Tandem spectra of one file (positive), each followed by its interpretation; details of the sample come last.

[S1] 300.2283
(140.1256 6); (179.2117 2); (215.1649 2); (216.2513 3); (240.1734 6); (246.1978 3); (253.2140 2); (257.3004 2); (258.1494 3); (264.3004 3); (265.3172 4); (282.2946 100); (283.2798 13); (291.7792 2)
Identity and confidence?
Ion formula probably C18H31NNaO+. This ion alone may not settle the call. Some main peaks are unassigned, so the spectrum may be mixed. Eluted at 20.2 min.

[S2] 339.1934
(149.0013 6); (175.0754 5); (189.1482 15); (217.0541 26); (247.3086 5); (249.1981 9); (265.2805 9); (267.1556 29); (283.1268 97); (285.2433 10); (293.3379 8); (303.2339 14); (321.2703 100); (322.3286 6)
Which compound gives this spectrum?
The ion is C22H27O3+. A better scan would help confirm this. Some main peaks are unassigned, so the spectrum may be mixed. Eluted at 17.2 min.

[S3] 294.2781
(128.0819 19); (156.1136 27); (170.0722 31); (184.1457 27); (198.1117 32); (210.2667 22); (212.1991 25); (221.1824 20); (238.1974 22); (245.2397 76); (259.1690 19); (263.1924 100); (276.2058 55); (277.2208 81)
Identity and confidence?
The ion is C19H36NO+. A better scan would help confirm this. Some main peaks are unassigned, so the spectrum may be mixed. Eluted at 22.6 min.

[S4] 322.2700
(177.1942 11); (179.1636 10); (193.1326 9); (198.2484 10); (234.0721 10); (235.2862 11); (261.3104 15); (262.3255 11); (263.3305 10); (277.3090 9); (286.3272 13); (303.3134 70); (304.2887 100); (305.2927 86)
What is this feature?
Ion formula probably C18H37NNaO2+. This ion alone may not settle the call. Eluted at 15.1 min.

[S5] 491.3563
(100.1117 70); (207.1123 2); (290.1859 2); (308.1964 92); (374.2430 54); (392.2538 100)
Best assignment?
Small ions: 100.1117 C6H14N+. Formula candidates: C27H47N4O4+ (100% of fragment height). Eluted at 10.7 min.

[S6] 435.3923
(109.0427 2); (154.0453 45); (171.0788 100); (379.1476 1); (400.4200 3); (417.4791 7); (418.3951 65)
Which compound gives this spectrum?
The ion is C27H51N2O2+. A better scan would help confirm this. Eluted at 23.3 min.

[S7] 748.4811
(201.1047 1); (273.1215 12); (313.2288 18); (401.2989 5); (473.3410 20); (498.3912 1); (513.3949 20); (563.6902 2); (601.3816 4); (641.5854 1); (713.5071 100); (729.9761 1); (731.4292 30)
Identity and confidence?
Ion formula probably C38H70NO13+. A better scan would help confirm this. Some main peaks are unassigned, so the spectrum may be mixed. Eluted at 19.2 min.

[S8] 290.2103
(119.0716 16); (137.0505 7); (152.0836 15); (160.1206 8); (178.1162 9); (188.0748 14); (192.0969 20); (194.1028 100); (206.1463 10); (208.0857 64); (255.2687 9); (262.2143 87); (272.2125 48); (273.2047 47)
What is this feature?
The ion is C18H28NO2+. A better scan would help confirm this. Some main peaks are unassigned, so the spectrum may be mixed. Eluted at 15.1 min.

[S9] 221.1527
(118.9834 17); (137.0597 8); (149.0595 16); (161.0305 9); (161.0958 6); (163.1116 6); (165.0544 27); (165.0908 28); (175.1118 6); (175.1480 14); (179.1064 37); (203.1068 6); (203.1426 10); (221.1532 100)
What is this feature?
Ion C14H21O2+, likely [M+H]+ of C14H20O2; structure open. (p = 0.73). Eluted at 11.9 min.
Peak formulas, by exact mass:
  221.1532 C14H21O2+ precursor
  203.1426 C14H19O+ (loss of H2O)
  179.1064 C11H15O2+ (loss of C3H6)
  175.1480 C13H19+ (loss of CH2O2)
  175.1118 C12H15O+ (loss of C2H6O)
  165.0908 C10H13O2+ (loss of C4H8)
  163.1116 C11H15O+ (loss of C3H6O)
  161.0958 C11H13O+ (loss of C3H8O)
  149.0595 C9H9O2+ (loss of C5H12)
  137.0597 C8H9O2+ (loss of C6H12)

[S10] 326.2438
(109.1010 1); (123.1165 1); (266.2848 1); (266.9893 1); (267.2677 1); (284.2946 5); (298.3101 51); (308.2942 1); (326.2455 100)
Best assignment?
Ion formula probably C20H33NNaO+. This ion alone may not settle the call. Eluted at 21.1 min.

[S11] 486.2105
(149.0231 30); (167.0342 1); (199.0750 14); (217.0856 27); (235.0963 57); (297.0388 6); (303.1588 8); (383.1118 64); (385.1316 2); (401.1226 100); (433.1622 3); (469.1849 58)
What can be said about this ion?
Ion formula probably C26H32NO8+. (p = 0.81). Eluted at 13.7 min.
Peak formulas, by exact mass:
  469.1849 C26H29O8+ (loss of NH3)
  401.1226 C21H21O8+ (loss of C5H11N)
  383.1118 C21H19O7+
  303.1588 C18H23O4+
  297.0388 C16H9O6+
  235.0963 C13H15O4+
  217.0856 C13H13O3+
  199.0750 C13H11O2+
  149.0231 C8H5O3+

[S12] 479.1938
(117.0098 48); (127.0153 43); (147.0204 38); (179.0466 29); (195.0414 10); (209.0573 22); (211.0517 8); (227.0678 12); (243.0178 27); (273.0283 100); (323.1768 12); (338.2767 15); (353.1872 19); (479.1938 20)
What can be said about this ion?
Ion C21H37O8P2+, likely [M+H]+ of C21H36O8P2; structure open. (p = 0.81). Eluted at 16.5 min.
Peak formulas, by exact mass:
  479.1938 C21H37O8P2+ precursor
  353.1872 C19H30O4P+
  323.1768 C18H28O3P+
  273.0283 C7H15O7P2+
  243.0178 C6H13O6P2+
  211.0517 C10H12O3P+
  209.0573 C7H14O5P+
  195.0414 C6H12O5P+
  179.0466 C6H12O4P+
  147.0204 C5H8O3P+
  127.0153 C2H8O4P+
Ranked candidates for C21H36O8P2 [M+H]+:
  COP(=O)(OC)OCC1(CO)COP(Oc2ccc(C(C)(C)C)cc2C(C)(C)C)OC1 (in silico) (13%)
  none of these (87%)

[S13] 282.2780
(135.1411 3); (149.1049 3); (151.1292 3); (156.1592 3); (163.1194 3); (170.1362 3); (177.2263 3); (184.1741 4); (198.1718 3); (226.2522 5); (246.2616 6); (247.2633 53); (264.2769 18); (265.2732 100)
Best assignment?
Ion formula probably C18H36NO+. Some main peaks are unassigned, so the spectrum may be mixed. Eluted at 16.5 min.

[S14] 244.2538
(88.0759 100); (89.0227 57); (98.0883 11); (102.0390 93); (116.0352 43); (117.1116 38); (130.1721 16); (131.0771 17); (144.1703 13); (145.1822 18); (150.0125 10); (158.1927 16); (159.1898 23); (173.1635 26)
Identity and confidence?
No confident match or formula. Eluted at 20.4 min.

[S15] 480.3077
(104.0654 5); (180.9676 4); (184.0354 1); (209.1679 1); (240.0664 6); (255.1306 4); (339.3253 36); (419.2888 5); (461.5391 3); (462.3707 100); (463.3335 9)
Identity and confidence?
Ion formula probably C23H47NO7P+. A better scan would help confirm this. Some main peaks are unassigned, so the spectrum may be mixed. Eluted at 20.4 min.

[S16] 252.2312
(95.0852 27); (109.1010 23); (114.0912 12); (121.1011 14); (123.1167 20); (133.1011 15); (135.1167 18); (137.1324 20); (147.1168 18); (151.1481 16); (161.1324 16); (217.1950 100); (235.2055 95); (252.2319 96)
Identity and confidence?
Ion C16H30NO+, likely [M+H]+ of C16H29NO; structure open. Likely class: Fatty Acyls. (p = 0.85). Eluted at 16.7 min.
Peak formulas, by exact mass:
  252.2319 C16H30NO+ precursor
  235.2055 C16H27O+ (loss of NH3)
  217.1950 C16H25+ (loss of H2O + NH3)
  151.1481 C11H19+
  137.1324 C10H17+
  135.1167 C10H15+
  133.1011 C10H13+
  123.1167 C9H15+
  121.1011 C9H13+
  114.0912 C6H12NO+
  109.1010 C8H13+
  95.0852 C7H11+

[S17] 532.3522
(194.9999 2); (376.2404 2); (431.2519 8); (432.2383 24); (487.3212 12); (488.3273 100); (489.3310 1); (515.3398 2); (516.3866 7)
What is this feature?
Formula candidates: C31H51NO4P+ (55% of fragment height). Eluted at 13.7 min.

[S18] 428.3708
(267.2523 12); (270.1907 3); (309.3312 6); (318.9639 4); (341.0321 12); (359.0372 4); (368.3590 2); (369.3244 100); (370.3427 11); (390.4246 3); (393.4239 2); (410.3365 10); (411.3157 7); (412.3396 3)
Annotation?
Ion formula probably C25H50NO4+. (p = 0.84). Eluted at 23.7 min.

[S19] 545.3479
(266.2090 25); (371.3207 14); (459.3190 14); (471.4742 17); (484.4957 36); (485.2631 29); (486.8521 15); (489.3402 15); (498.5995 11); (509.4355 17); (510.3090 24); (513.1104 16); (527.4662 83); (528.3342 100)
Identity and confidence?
Ion formula probably C31H50N2O4P+. This ion alone may not settle the call. Some main peaks are unassigned, so the spectrum may be mixed. Eluted at 14.3 min.

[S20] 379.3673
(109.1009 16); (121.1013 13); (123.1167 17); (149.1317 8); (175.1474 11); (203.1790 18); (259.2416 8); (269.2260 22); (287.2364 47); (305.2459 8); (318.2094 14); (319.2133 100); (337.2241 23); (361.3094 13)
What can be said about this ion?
Small ions: 149.1317 C11H17+, 123.1167 C9H15+, 121.1013 C9H13+, 109.1009 C8H13+. Eluted at 22.0 min.

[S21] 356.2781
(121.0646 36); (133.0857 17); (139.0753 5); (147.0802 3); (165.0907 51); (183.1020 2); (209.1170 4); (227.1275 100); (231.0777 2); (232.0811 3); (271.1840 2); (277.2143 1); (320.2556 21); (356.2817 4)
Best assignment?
Tentatively CC(C)(C)CC(C)(C)c1ccc(OCCOCCOCCO)cc1 (C20H34O4, [M+NH4]+). Likely class: Benzene and substituted derivatives. (p = 0.64). Eluted at 14.8 min.
Peak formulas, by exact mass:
  356.2817 C20H38NO4+ precursor
  227.1275 C12H19O4+
  165.0907 C10H13O2+
  139.0753 C8H11O2+
  121.0646 C8H9O+
Ranked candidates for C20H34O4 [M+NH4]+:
  CC(C)(C)CC(C)(C)c1ccc(OCCOCCOCCO)cc1 (64%)
  CCCCCC(C)(C)c1ccc(OCCOCCOCCO)cc1 (6%)
  none of these (30%)

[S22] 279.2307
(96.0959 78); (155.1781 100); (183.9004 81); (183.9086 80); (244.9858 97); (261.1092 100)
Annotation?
The ion is C18H31O2+. A better scan would help confirm this. Some main peaks are unassigned, so the spectrum may be mixed. Eluted at 12.5 min.

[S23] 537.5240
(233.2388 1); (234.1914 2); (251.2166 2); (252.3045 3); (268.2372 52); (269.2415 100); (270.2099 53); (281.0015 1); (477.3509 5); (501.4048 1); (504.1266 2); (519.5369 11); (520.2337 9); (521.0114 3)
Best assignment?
Ion formula probably C34H67N2O2+. What was isolated is the M+2 isotope of that ion. Eluted at 22.5 min.

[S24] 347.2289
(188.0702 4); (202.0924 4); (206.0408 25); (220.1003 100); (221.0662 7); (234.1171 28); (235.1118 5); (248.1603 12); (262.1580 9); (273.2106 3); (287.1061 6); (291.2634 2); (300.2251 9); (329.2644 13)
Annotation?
Ion formula probably C18H32N2NaO3+. This ion alone may not settle the call. Some main peaks are unassigned, so the spectrum may be mixed. Eluted at 15.0 min.

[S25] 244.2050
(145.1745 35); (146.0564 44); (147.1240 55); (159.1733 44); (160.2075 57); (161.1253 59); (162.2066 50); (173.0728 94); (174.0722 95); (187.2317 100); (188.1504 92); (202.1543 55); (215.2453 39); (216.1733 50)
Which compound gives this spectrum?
No confident match or formula. Eluted at 18.2 min.

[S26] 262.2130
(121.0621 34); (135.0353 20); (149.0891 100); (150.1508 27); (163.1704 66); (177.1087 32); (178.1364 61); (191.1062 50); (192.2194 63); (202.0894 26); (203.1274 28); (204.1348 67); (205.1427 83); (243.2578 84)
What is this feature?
No confident match or formula. Eluted at 17.5 min.

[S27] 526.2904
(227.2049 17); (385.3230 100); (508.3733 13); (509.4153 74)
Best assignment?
Ion formula probably C27H45NO7P+. A better scan would help confirm this. Some main peaks are unassigned, so the spectrum may be mixed. Eluted at 15.5 min.

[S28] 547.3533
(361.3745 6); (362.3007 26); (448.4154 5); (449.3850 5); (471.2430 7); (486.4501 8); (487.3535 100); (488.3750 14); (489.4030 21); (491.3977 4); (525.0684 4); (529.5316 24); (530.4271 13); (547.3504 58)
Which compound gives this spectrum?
Formula candidates: C31H51N2O4S+ (41% of fragment height). Eluted at 12.7 min.

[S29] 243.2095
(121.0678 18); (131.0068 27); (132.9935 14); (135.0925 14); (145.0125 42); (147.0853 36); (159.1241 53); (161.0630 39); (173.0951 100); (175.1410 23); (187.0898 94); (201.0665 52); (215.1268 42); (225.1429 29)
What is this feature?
The ion is C18H27+. A better scan would help confirm this. Some main peaks are unassigned, so the spectrum may be mixed. Eluted at 10.5 min.

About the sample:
Organism or sample type: Homo sapiens
Instrument: LTQ Orbitrap Velos
Study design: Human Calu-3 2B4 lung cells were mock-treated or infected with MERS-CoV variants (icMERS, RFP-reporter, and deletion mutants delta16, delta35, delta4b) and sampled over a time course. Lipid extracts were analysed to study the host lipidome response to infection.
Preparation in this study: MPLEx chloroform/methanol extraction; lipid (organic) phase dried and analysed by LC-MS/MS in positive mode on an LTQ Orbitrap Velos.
Treatment: MERS-CoV delta16 mutant infection
Method: lipidomics, positive mode
Time: 18 hours
Material: Calu-3 2B4 cells
Project: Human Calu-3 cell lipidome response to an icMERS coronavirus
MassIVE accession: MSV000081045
